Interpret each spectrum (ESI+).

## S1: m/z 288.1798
83.0854=1% "C6H11+"; 116.0524=14% "C5H10NS+ (C10H20S lost)"; 172.1148=14% "C9H18NS+ (C6H12S lost)"
206.1026=7% "C9H20NS2+ (C6H10 lost)"; 247.1774=5%; 288.1802=100% "precursor"
Likely formula C15H29NS2 ([M+H]+, ion C15H30NS2+). tR 8.2 min.
Possible structures for C15H29NS2 [M+H]+ (probability): 46% cyclohexyl N,N-dibutylcarbamodithioate, CCCCN(CCCC)C(=S)SC1CCCCC1 | 54% none of these

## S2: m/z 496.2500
107.0852=9% "C8H11+"; 125.0956=100% "C8H13O+"; 145.1005=8% "C11H13+"
209.1318=13% "C16H17+"; 237.1622=10% "C18H21+"; 247.1483=13% "C19H19+"
255.1745=12% "C18H23O+"; 265.1582=15% "C19H21O+"; 273.1837=13% "C18H25O2+"
283.1676=28% "C19H23O2+"; 301.1781=48% "C19H25O3+ (C6H13NO6 lost)"; 319.1891=57% "C19H27O4+ (C6H11NO5 lost)"
337.1996=8% "C19H29O5+ (C6H9NO4 lost)"; 443.2075=9%
Likely formula C25H34O9 ([M+NH4]+, ion C25H38NO9+). A better scan would help confirm this. tR 7.3 min.

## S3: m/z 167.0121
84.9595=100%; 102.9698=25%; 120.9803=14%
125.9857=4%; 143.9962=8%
Likely inorganic or metal-containing ion. tR 8.5 min.

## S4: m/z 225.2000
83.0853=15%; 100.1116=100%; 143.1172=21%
No formula scored well. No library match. tR 8.4 min.

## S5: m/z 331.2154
134.0959=23% "C9H12N+ (C14H15N lost)"; 174.1267=5% "C12H16N+ (C11H11N lost)"; 198.1271=5% "C14H16N+ (C9H11N lost)"
223.1343=1%; 238.1579=21% "C17H20N+ (C6H7N lost)"; 271.1322=1%
275.1535=2% "C19H19N2+ (C4H8 lost)"; 285.1825=1%; 295.1310=1%
299.1248=1%; 313.1068=1%; 313.1422=2%
313.1785=2%; 331.2157=100% "precursor"
Likely formula C23H26N2 ([M+H]+, ion C23H27N2+). tR 7.9 min.

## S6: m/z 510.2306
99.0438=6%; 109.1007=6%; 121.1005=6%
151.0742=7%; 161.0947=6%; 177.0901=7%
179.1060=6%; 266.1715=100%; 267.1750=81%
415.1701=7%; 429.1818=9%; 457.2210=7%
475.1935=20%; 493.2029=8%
Losses from the precursor: H2O + NH3 to 475.1935. Fragments with one fitting formula: 121.1005 C9H13+, 109.1007 C8H13+, 99.0438 C5H7O2+. No formula scored well. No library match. tR 7.3 min.

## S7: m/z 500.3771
97.0646=3%; 107.0854=3%; 115.0755=12% "C6H11O2+"
117.0906=100% "C6H13O2+"; 175.1322=48% "C9H19O3+"; 233.1729=13% "C12H25O4+"
447.3448=6%; 483.3519=4%
Likely PPG (8), CC(O)COC(C)COC(C)COC(C)COC(C)COC(C)COC(C)COC(C)CO (C24H50O9, [M+NH4]+). Class: Organooxygen compounds. tR 7.7 min.
Possible structures for C24H50O9 [M+NH4]+ (probability): 75% PPG (8), CC(O)COC(C)COC(C)COC(C)COC(C)COC(C)COC(C)COC(C)CO | 5% OCCCOCCCOCCCOCCCOCCCOCCCOCCCOCCCO | 4% CC(O)COC(C)COC(C)COC(C)COCC(C)OCC(C)OCC(C)OCC(C)O | 16% none of these

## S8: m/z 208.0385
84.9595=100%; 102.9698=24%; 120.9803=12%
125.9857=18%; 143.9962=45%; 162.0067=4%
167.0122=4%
Probably not a sample metabolite as such: calcium adduct ion, CaC7H10N3O2+. tR 7.9 min.

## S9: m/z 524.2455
109.0644=12% "C7H9O+"; 119.0852=12% "C9H11+"; 121.1008=20% "C9H13+"
145.1006=12% "C11H13+"; 157.1006=18% "C12H13+"; 161.0951=23% "C11H13O+"
177.0902=26% "C11H13O2+"; 179.1062=19% "C11H15O2+"; 191.1064=19% "C12H15O2+"
193.1214=19% "C12H17O2+"; 203.1053=36% "C13H15O2+"; 229.1218=19% "C15H17O2+"
450.1885=100%; 492.1992=75% "C25H32O10+•"
Tentative composition C26H38NO10+. This ion alone may not settle the call. tR 6.8 min.

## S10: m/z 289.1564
83.0853=26% "C6H11+"; 99.0435=3%; 125.0010=96%
125.1069=28% "C7H13N2+ (C6H12O3S lost)"; 207.0789=100% "C7H15N2O3S+ (C6H10 lost)"; 207.1856=5% "C13H23N2+ (H2O3S lost)"
229.0857=4%; 229.1214=8%; 243.0993=4%
271.0961=4%; 271.1288=5%; 289.1574=91% "precursor"
Tentative composition C13H25N2O3S+. tR 7.1 min.
Possible structures for C13H24N2O3S [M+H]+ (probability): 46% (cyclohexylamino)-cyclohexyliminomethanesulfonic acid, O=S(=O)(O)C(=NC1CCCCC1)NC1CCCCC1 | 54% none of these

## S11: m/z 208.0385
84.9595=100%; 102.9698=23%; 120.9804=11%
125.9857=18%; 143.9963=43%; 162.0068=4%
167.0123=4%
Probably not a sample metabolite as such: calcium adduct ion, CaC7H10N3O2+. tR 8.6 min.

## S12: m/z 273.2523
81.0699=13% "C6H9+ (C9H24N2O2 lost)"; 83.0854=15% "C6H11+ (C9H22N2O2 lost)"; 95.0852=30% "C7H11+ (C8H22N2O2 lost)"
97.1008=12% "C7H13+ (C8H20N2O2 lost)"; 109.1008=22% "C8H13+ (C7H20N2O2 lost)"; 119.0851=11% "C9H11+ (C6H22N2O2 lost)"
133.1007=11% "C10H13+ (C5H20N2O2 lost)"; 151.1479=7%; 175.1476=51%
193.1579=38%; 211.1686=19%; 228.1950=100% "C13H26NO2+ (C2H7N lost)"
238.1875=10%; 255.1362=11%
Tentative composition C15H33N2O2+. This ion alone may not settle the call. tR 8.2 min.

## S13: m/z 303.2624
95.0852=3%; 163.1475=9% "C12H19+ (C4H16N2O3 lost)"; 173.1325=4%
180.1739=8%; 181.1581=4%; 226.1794=100% "C13H24NO2+ (C3H11NO lost)"
258.2052=20% "C14H28NO3+ (C2H7N lost)"; 259.1892=11%
Tentative composition C16H35N2O3+. tR 9.1 min.

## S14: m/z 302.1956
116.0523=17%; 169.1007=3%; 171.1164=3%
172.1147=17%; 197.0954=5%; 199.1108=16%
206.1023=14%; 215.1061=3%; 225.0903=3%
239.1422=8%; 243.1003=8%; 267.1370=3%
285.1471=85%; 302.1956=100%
Tentative composition C15H28NO5+. A better scan would help confirm this. tR 8.9 min.

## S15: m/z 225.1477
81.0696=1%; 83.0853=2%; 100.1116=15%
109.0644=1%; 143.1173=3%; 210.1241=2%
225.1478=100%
Tentative composition C13H21O3+. This ion alone may not settle the call. tR 8.4 min.

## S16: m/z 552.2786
87.0438=34% "C4H7O2+"; 119.0852=7% "C9H11+"; 121.1005=8% "C9H13+"
155.0698=100% "C8H11O3+"; 159.1170=6% "C12H15+"; 173.0801=17% "C8H13O4+"
173.0952=7% "C12H13O+"; 177.0902=6% "C11H13O2+"; 191.0908=6% "C8H15O5+"
241.1060=12% "C12H17O5+"; 259.1163=22% "C12H19O6+"; 277.1270=7% "C12H21O7+"
345.1544=6% "C16H25O8+"; 517.2410=6% "C28H37O9+ (H2O + NH3 lost)"
Tentative composition C28H42NO10+. tR 8.0 min.

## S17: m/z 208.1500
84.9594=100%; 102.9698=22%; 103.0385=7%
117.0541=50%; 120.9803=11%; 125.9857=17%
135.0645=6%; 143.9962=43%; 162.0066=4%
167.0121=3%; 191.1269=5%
No formula scored well. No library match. tR 6.9 min.

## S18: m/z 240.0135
91.0539=32% "C7H7+ (C3H3NO2S2 lost)"; 120.0804=6% "C8H10N+ (C2O2S2 lost)"; 136.0210=5% "C7H6NS+ (C3H4O2S lost)"
179.9929=100% "C8H6NS2+ (C2H4O2 lost)"; 181.1006=6%; 198.0030=5% "C8H8NOS2+ (C2H2O lost)"
207.9878=84% "C9H6NOS2+ (CH4O lost)"; 240.0139=57% "precursor"
Likely methyl 2-(1,3-benzothiazol-2-ylsulfanyl)acetate, COC(=O)CSc1nc2ccccc2s1 (C10H9NO2S2, [M+H]+). Class: Benzothiazoles. tR 9.1 min.
Possible structures for C10H9NO2S2 [M+H]+ (probability): 78% methyl 2-(1,3-benzothiazol-2-ylsulfanyl)acetate, COC(=O)CSc1nc2ccccc2s1 | 22% none of these

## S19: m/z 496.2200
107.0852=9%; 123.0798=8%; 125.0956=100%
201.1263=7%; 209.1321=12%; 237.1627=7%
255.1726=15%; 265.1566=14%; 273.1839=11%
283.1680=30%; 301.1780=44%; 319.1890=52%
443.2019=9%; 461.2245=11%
Fragments with one fitting formula: 125.0956 C8H13O+, 123.0798 C8H11O+, 107.0852 C8H11+. Candidate ion formulas, none certain: C30H30N3O4+ (88% of fragment height); C21H38NO10S+ (89% of fragment height). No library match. tR 7.3 min.

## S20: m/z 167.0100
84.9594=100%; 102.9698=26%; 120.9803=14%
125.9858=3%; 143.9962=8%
Probably not a sample metabolite as such: calcium adduct ion, CaC3H8N2O2Na+. tR 7.3 min.

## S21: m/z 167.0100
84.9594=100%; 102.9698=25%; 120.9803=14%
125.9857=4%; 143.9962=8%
Probably not a sample metabolite as such: calcium adduct ion, CaC3H8N2O2Na+. tR 9.1 min.

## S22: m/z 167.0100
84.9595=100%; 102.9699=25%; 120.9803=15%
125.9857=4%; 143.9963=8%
Probably not a sample metabolite as such: calcium adduct ion, CaC3H8N2O2Na+. tR 8.7 min.

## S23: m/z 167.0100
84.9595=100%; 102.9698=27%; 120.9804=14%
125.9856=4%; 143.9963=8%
Probably not a sample metabolite as such: calcium adduct ion, CaC3H8N2O2Na+. tR 7.7 min.

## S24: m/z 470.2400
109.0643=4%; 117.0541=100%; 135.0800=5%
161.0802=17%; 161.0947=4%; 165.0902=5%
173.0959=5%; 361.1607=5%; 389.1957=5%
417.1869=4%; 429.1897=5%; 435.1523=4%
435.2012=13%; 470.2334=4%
Fragments with one fitting formula: 161.0802 C7H13O4+, 135.0800 C9H11O+, 117.0541 C5H9O3+. No formula scored well. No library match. tR 7.2 min.

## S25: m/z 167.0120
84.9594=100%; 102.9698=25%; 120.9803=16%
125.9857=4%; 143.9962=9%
Likely inorganic or metal-containing ion. tR 7.4 min.

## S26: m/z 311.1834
111.0436=4% "C6H7O2+"; 153.0540=9% "C8H9O3+ (C9H18O2 lost)"; 181.0488=4% "C9H9O4+ (C8H18O lost)"
191.1058=5% "C12H15O2+ (C5H12O3 lost)"; 209.1164=100% "C12H17O3+ (C5H10O2 lost)"; 237.1112=77% "C13H17O4+ (C4H10O lost)"
255.1216=15% "C13H19O5+ (C4H8 lost)"; 293.1732=8% "C17H25O4+ (H2O lost)"; 311.1842=6% "precursor"
Tentative composition C17H27O5+. tR 9.2 min.

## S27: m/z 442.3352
115.0749=15% "C6H11O2+"; 117.0541=14% "C5H9O3+"; 117.0905=100% "C6H13O2+"
175.1320=35% "C9H19O3+"; 189.0900=5% "C12H13O2+"; 233.1740=15% "C12H25O4+"
319.1520=5%; 347.1465=5%; 361.1627=5%
375.1803=5%; 393.1523=9%; 407.1659=18%
425.1828=8%; 425.3070=9%
Likely PPG (7), CC(O)COC(C)COC(C)COC(C)COC(C)COC(C)COC(C)CO or a close isomer (C21H44O8, [M+NH4]+). Class: Organooxygen compounds. A better scan would help confirm this. tR 7.0 min.
Possible structures for C21H44O8 [M+NH4]+ (probability): 15% PPG (7), CC(O)COC(C)COC(C)COC(C)COC(C)COC(C)COC(C)CO | 85% none of these

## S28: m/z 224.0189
113.9632=2%; 136.0209=2% "C7H6NS+ (C3H4OS lost)"; 141.9581=2%
148.0209=11% "C8H6NS+ (C2H4OS lost)"; 159.9686=2%; 162.0366=12% "C9H8NS+ (CH2OS lost)"
166.9851=13% "C7H5NS2+•"; 167.9930=23% "C7H6NS2+ (C3H4O lost)"; 179.9927=2% "C8H6NS2+ (C2H4O lost)"
181.0007=5% "C8H7NS2+•"; 182.0085=15% "C8H8NS2+ (C2H2O lost)"; 190.0311=2% "C10H8NOS+ (H2S lost)"
191.0391=3% "C10H9NOS+•"; 224.0190=100% "precursor"
Likely 1-(1,3-benzothiazol-2-ylsulfanyl)propan-2-one, CC(=O)CSc1nc2ccccc2s1 (C10H9NOS2, [M+H]+). Class: Benzothiazoles. tR 8.5 min.
Possible structures for C10H9NOS2 [M+H]+ (probability): 76% 1-(1,3-benzothiazol-2-ylsulfanyl)propan-2-one, CC(=O)CSc1nc2ccccc2s1 | 24% none of these

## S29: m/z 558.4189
115.0750=12% "C6H11O2+"; 117.0905=100% "C6H13O2+"; 147.0798=4%
175.1322=44% "C9H19O3+"; 233.1733=11% "C12H25O4+"
Tentatively PPG (9), CC(O)COC(C)COC(C)COC(C)COC(C)COC(C)COC(C)COC(C)COC(C)CO (C27H56O10, [M+NH4]+). Class: Organooxygen compounds. tR 8.3 min.
Possible structures for C27H56O10 [M+NH4]+ (probability): 66% PPG (9), CC(O)COC(C)COC(C)COC(C)COC(C)COC(C)COC(C)COC(C)COC(C)CO | 34% none of these

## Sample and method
Source given for the study: environmental samples
Acquired on: Q Exactive
Preparation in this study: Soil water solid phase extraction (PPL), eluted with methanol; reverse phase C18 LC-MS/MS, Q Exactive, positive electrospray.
Setting: Amazon rain-forest soil
Material: soil dissolved organic matter
Extract: solid phase extraction (PPL), methanol
Method: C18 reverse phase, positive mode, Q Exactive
Study: Soil DOM
